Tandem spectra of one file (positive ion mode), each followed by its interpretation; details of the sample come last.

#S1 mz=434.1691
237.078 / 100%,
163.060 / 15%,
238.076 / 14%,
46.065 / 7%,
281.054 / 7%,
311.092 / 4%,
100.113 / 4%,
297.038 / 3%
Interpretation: Small ions: 46.065 C2H8N+. Ranked ion formulas (unconfirmed): C24H24N3O5+ 0.09. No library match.

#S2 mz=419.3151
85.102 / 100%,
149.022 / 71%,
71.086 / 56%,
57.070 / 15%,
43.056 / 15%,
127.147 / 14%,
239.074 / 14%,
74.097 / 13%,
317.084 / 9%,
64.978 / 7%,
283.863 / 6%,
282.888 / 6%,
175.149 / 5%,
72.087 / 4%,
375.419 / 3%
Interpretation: Best ion formula, uncertain: C26H43O4+. This spectrum alone may not be enough to confirm it. Estimated probability 0.65.
Structure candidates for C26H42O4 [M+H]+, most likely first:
- 0.19 Diisononyl phthalate, CC(C)CCCCCCOC(=O)c1ccccc1C(=O)OCCCCCCC(C)C
- 0.15 Maxacalcitol, C=C1C(=CC=C2CCCC3(C)C2CCC3C(C)OCCC(C)(C)O)CC(O)CC1O
- 0.06 Bis(3,5,5-trimethylhexyl) phthalate, CC(CCOC(=O)c1ccccc1C(=O)OCCC(C)CC(C)(C)C)CC(C)(C)C
- 0.04 Dinonyl phthalate, CCCCCCCCCOC(=O)c1ccccc1C(=O)OCCCCCCCCC
- 0.56 none of these

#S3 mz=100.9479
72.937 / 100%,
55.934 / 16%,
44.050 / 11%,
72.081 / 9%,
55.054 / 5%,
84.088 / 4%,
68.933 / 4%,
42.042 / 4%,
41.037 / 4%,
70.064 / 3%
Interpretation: Likely inorganic or metal-containing ion. Estimated probability 0.80.

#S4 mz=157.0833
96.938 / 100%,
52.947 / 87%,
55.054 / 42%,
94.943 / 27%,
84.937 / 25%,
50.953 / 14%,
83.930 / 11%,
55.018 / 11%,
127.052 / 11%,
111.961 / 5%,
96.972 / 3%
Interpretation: Likely inorganic or metal-containing ion. Estimated probability 0.80.

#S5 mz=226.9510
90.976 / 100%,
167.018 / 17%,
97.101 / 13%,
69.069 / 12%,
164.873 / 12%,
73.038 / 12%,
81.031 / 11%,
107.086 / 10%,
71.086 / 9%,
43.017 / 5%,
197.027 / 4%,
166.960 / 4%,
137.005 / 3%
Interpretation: No formula scored well. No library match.

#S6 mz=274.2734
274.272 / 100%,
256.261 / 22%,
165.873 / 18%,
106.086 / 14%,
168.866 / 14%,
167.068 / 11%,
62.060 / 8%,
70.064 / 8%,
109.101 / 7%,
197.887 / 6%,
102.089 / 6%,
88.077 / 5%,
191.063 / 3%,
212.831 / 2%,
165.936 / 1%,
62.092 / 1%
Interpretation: Likely formula C16H35NO2 ([M+H]+, ion C16H36NO2+).

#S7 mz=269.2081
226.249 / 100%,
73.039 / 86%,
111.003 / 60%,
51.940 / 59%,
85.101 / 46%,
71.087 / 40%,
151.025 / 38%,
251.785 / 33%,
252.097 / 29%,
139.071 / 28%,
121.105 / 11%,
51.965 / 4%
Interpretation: Small ions: 85.101 C6H13+. No formula scored well. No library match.

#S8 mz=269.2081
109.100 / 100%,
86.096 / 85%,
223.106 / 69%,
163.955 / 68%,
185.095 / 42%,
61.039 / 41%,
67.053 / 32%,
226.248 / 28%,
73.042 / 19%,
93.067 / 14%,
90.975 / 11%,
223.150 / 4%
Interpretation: Small ions: 109.100 C8H13+. No formula scored well. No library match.

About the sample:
Organism or sample type: Homo sapiens
MS platform: 6545 Q-TOF LC/MS
Study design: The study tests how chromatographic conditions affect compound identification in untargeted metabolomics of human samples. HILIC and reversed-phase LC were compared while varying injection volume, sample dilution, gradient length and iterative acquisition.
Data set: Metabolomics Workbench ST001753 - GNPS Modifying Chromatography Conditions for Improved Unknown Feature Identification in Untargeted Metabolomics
